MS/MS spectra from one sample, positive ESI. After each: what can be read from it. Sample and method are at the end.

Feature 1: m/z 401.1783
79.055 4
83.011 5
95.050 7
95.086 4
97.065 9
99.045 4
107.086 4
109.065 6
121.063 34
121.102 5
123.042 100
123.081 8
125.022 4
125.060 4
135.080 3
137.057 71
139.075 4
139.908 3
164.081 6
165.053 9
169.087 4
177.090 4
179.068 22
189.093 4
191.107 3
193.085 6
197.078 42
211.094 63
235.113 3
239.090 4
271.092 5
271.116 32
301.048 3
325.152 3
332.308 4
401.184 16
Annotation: Low-mass fragments fit 121.102 C9H13+, 109.065 C7H9O+, 97.065 C6H9O+, 95.050 C6H7O+. Candidate ion formulas, none certain: C17H30NaO9+, score 0.28. Eluted at 7.6 min.

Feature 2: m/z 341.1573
89.060 6 C4H9O2+
95.086 10 C7H11+
97.065 11 C6H9O+
99.045 6 C5H7O2+
107.086 6 C8H11+
109.065 8 C7H9O+
109.102 6 C8H13+
111.044 5 C6H7O2+
111.081 6 C7H11O+
115.075 6 C6H11O2+
121.063 53 C6H10NaO+
121.102 8 C9H13+
123.042 100 C5H8NaO2+
123.081 20
125.097 5 C8H13O+
127.076 7 C7H11O2+
135.081 7 C9H11O+
137.058 95 C6H10NaO2+
137.097 6 C9H13O+
139.075 5 C8H11O2+
149.097 8 C10H13O+
151.076 5 C9H11O2+
153.091 8 C9H13O2+
164.082 12
165.053 8 C7H10NaO3+
169.086 6 C9H13O3+
179.068 16 C8H12NaO3+
179.107 8 C11H15O2+
181.085 5
183.103 12 C10H15O3+
205.081 26
211.094 18 C9H16NaO4+
253.105 13 C11H18NaO5+ (loss of C4H8O2)
255.120 5 C11H20NaO5+ (loss of C4H6O2)
305.176 5
341.159 17 C15H26NaO7+ precursor
Annotation: Tentative composition C15H26NaO7+. (p = 0.70). Eluted at 7.4 min.

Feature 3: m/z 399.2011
97.065 4 C6H9O+
111.081 3
113.060 4
117.091 11 C6H13O2+
123.042 11
123.081 7
131.107 26 C7H15O2+
132.110 14
135.081 5 C9H11O+
137.057 3
137.097 5 C9H13O+
149.023 100 C8H5O3+
167.034 4 C8H7O4+
177.128 3
179.106 3
189.054 7 C11H9O3+
194.936 11
195.101 3
207.065 81 C11H11O4+
262.923 9
265.106 5
323.149 68 C17H23O6+ (loss of C3H8O2)
382.289 7
399.203 10 C20H31O8+ precursor
Annotation: C20H31O8+; most likely C20H30O8 as [M+H]+. No structure assigned. Likely class: Benzene and substituted derivatives. (p = 0.76). Eluted at 7.7 min.
Ranked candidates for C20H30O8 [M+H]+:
- 0.11 bis[2-(2-hydroxypropoxy)propyl] benzene-1,4-dicarboxylate, CC(O)COC(C)COC(=O)c1ccc(C(=O)OCC(C)OCC(C)O)cc1
- 0.09 bis[3-(3-hydroxypropoxy)propyl] benzene-1,4-dicarboxylate, O=C(OCCCOCCCO)c1ccc(C(=O)OCCCOCCCO)cc1
- 0.04 CC(O)COCC(C)OC(=O)c1ccc(C(=O)OC(C)COCC(C)O)cc1
- 0.76 not listed

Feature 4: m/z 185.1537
79.055 8 C6H7+
81.071 27 C6H9+
83.086 11 C6H11+
84.960 100
85.065 21 C5H9O+
93.070 32 C7H9+ (loss of C4H12O2)
95.086 10 C7H11+ (loss of C4H10O2)
97.065 5 C6H9O+ (loss of C5H12O)
97.102 7 C7H13+ (loss of C4H8O2)
102.971 21
107.086 32 C8H11+ (loss of C3H10O2)
109.102 90 C8H13+ (loss of C3H8O2)
111.081 4
116.972 3
120.981 8
121.101 22 C9H13+ (loss of C2H8O2)
123.117 23 C9H15+ (loss of C2H6O2)
125.096 4 C8H13O+ (loss of C3H8O)
125.986 9
143.997 18
149.133 39 C11H17+ (loss of 2 H2O)
162.007 9
167.143 7 C11H19O+ (loss of H2O)
185.154 51 C11H21O2+ precursor
Annotation: C11H21O2+; most likely C11H20O2 as [M+H]+. No structure assigned. (p = 0.91). Eluted at 7.5 min.

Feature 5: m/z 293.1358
81.071 2 C6H9+
93.071 2 C7H9+
95.086 2 C7H11+
97.066 2 C6H9O+
99.045 1 C5H7O2+
107.086 2 C8H11+
109.066 2 C7H9O+
109.102 3 C8H13+
111.081 1 C7H11O+
119.086 2 C9H11+
121.102 3 C9H13+
123.081 10
125.097 2 C8H13O+
131.086 2 C10H11+
133.102 2 C10H13+
135.081 1 C9H11O+
137.097 3 C9H13O+
139.076 3 C8H11O2+
145.102 1 C11H13+
159.118 1 C12H15+
160.133 1
163.075 2
165.092 2 C10H13O2+
175.113 2 C12H15O+
177.091 1 C11H13O2+
205.083 3 C10H14NaO3+ (loss of C4H8O2)
215.145 1
217.122 2 C14H17O2+ (loss of H5NaO3)
229.159 2
233.117 2 C14H17O3+ (loss of H5NaO2)
233.154 1
235.133 4 C14H19O3+ (loss of H3NaO2)
257.154 2
275.165 2
275.201 2
293.137 100 C14H22NaO5+ precursor
Annotation: Tentative composition C14H22NaO5+. (p = 0.80). Eluted at 7.5 min.

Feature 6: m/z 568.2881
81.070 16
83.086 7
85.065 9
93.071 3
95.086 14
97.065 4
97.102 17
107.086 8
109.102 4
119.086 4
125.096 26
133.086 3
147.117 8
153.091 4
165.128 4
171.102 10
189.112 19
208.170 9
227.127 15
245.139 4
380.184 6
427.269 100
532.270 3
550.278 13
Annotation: Losses from the precursor: H2O to 550.278. Candidate ion formulas, none certain: C30H43NNaO8+, score 0.54. Top candidate: [M+Na]+ of C30H43NO8. Under C30H43NNaO8+: fragment formulas: 550.278 C30H41NNaO7+, 380.184 C21H27NNaO4+, 208.170 C13H22NO+, 189.112 C9H17O4+, 171.102 C9H15O3+, 165.128 C11H17O+, 147.117 C11H15+, 125.096 C8H13O+, 107.086 C8H11+, 97.102 C7H13+, 95.086 C7H11+, 85.065 C5H9O+, 83.086 C6H11+, 81.070 C6H9+. Eluted at 7.5 min.

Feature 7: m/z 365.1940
83.049 2 C5H7O+
95.050 2 C6H7O+
97.065 3 C6H9O+
121.065 2 C8H9O+
121.101 2 C9H13+
123.042 4 C5H8NaO2+
123.081 8
125.096 3 C8H13O+
137.097 3 C9H13O+
151.075 2 C9H11O2+
155.108 2 C9H15O2+
161.096 2 C11H13O+
163.074 3 C8H12NaO2+
165.090 2 C8H14NaO2+
181.085 3
193.083 6 C9H14NaO3+
207.100 3 C10H16NaO3+
209.079 4 C9H14NaO4+
209.119 2
219.136 6 C12H20NaO2+
249.111 2 C12H18NaO4+
259.169 3 C17H23O2+
274.212 2
275.852 2
276.105 2
277.145 3 C16H21O4+ (loss of C2H9NaO2)
277.178 14 C15H26NaO3+ (loss of C3H4O3)
289.141 3 C15H22NaO4+ (loss of C3H8O2)
291.158 3 C15H24NaO4+ (loss of C3H6O2)
305.140 3
305.172 11
307.152 11 C15H24NaO5+ (loss of C3H6O)
319.191 2
329.173 4
347.183 10 C18H28NaO5+ (loss of H2O)
365.194 100 C18H30NaO6+ precursor
Annotation: C18H30NaO6+; most likely C18H30O6 as [M+Na]+. No structure assigned. (p = 0.79). Eluted at 7.4 min.

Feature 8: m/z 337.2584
75.045 6 C3H7O2+
85.065 25 C5H9O+
87.045 5 C4H7O2+
87.081 100 C5H11O+
97.065 4 C6H9O+
99.045 3
103.076 12 C5H11O2+
107.086 3
115.076 7 C6H11O2+
117.091 32 C6H13O2+
123.081 14
127.112 7 C8H15O+
129.127 7 C8H17O+
143.107 16 C8H15O2+
145.122 92 C8H17O2+
161.097 3
165.090 3
175.133 4
181.084 3
203.164 22 C11H23O3+
261.207 7 C14H29O4+ (loss of C3H8O2)
319.191 4
337.260 7 C17H37O6+ precursor
Annotation: [M+H]+ of C17H36O6; a weak lead is CCOCC(C)OCC(C)OCC(C)OCC(C)OCC(C)O or something close to it. (p = 0.50). Eluted at 7.5 min.
Ranked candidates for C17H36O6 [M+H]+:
- 0.34 CCOCC(C)OCC(C)OCC(C)OCC(C)OCC(C)O
- 0.08 CCOC(C)COC(C)COC(C)COC(C)COC(C)CO
- 0.58 not listed

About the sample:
MS platform: Q Exactive
Run type: blank
Data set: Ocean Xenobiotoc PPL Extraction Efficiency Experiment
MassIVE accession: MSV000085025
